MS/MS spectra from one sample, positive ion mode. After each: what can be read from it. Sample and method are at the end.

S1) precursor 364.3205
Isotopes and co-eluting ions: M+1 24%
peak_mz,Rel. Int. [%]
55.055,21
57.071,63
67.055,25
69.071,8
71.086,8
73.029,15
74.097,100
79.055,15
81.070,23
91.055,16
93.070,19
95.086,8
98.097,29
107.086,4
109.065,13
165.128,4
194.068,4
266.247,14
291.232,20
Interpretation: A weak lead: FA 19:3;O amide of isobutylamine, C23H41NO2, [M+H]+. Confidence 0.56. Eluted at 11.5 min. Collision energy 60.
Peaks: 165.128: C11H17O+ | 109.065: C7H9O+ | 107.086: C8H11+ | 98.097: C6H12N+ | 95.086: C7H11+ | 93.070: C7H9+ | 91.055: C7H7+ | 81.070: C6H9+ | 79.055: C6H7+ | 74.097: C4H12N+ | 73.029: C3H5O2+ | 71.086: C5H11+ | 69.071: C5H9+ | 67.055: C5H7+ | 57.071: C4H9+ | 55.055: C4H7+

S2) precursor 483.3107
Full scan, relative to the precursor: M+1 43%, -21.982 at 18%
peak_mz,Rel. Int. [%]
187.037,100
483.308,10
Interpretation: Formula: undetermined. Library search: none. Eluted at 11.6 min. Collision energy 60.

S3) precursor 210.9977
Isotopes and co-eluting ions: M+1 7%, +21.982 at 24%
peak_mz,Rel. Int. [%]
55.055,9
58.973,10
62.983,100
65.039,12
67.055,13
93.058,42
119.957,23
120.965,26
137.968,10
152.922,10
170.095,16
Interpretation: Likely inorganic or metal-containing ion. Confidence 0.80. Eluted at 11.9 min. Collision energy 60.

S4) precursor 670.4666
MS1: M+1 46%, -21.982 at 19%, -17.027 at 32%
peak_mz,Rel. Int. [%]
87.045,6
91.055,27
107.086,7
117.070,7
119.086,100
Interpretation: Ranked ion formulas (unconfirmed): C40H64NO7+ 0.72. Top candidate: [M+H]+ of C40H63NO7. Assuming C40H64NO7+: fragments: 119.086 C9H11+, 117.070 C9H9+, 107.086 C8H11+, 91.055 C7H7+, 87.045 C4H7O2+. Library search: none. Eluted at 12.1 min. Collision energy 60.

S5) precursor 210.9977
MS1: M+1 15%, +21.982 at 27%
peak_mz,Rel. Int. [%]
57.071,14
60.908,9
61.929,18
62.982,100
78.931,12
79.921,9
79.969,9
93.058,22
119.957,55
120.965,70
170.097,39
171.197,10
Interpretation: Likely inorganic or metal-containing ion. Confidence 0.80. Eluted at 12.3 min. Collision energy 60.

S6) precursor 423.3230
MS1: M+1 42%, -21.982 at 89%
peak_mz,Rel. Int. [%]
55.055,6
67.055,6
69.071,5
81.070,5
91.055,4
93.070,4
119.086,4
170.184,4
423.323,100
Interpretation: [M+Na]+ of C27H44O2; a weak lead is Colestolone, CC(C)CCCC(C)C1CC(=O)C2=C3CCC4CC(O)CCC4(C)C3CCC21C or something close to it. Confidence 0.53. Eluted at 12.5 min. Collision energy 60.
Peaks: 423.323: C27H44NaO2+ precursor | 119.086: C9H11+ | 93.070: C7H9+ | 91.055: C7H7+ | 81.070: C6H9+ | 69.071: C5H9+ | 67.055: C5H7+ | 55.055: C4H7+
Possible structures for C27H44O2 [M+Na]+ (probability): Colestolone, CC(C)CCCC(C)C1CC(=O)C2=C3CCC4CC(O)CCC4(C)C3CCC21C (0.48) | something else (0.52)

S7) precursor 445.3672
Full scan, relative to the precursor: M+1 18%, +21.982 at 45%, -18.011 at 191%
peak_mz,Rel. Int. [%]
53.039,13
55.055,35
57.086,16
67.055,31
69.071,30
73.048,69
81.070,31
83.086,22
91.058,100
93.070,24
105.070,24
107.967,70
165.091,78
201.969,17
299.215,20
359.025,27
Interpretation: Tentative composition C29H49O3+. Some main peaks are unassigned, so the spectrum may be mixed. Eluted at 12.7 min. Collision energy 60.

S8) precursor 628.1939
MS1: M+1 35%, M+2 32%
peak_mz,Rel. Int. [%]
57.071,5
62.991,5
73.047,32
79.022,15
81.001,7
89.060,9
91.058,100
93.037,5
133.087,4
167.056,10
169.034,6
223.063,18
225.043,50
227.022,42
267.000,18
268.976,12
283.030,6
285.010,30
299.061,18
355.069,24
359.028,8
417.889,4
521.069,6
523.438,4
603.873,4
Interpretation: Likely siloxane background ion. Confidence 0.95. Eluted at 12.8 min. Collision energy 60.

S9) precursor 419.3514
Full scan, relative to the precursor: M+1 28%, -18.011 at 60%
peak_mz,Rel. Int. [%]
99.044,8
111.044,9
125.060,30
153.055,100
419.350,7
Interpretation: Likely formula C27H46O3 ([M+H]+, ion C27H47O3+). Confidence 0.89. Eluted at 13.0 min. Collision energy 60.
Peaks: 419.350: C27H47O3+ precursor | 153.055: C8H9O3+ | 125.060: C7H9O2+ | 111.044: C6H7O2+ | 99.044: C5H7O2+
Possible structures for C27H46O3 [M+H]+ (probability): CCCCCCCCCCCCCCCCCCCCC1=CC(=O)C=C(OC)C1=O (in silico) (0.08) | COc1c(O)cc(O)cc1CCC(C)CCCC(C)CCCC(C)CCC=C(C)C (0.04) | something else (0.88)

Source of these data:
Source: Rattus norvegicus
Instrument: Thermo Q Exactive Orbitrap
Dose: 100 mg/kg body weight
Time: 2 weeks
Material: feces
Health: CCl4-induced liver fibrosis
This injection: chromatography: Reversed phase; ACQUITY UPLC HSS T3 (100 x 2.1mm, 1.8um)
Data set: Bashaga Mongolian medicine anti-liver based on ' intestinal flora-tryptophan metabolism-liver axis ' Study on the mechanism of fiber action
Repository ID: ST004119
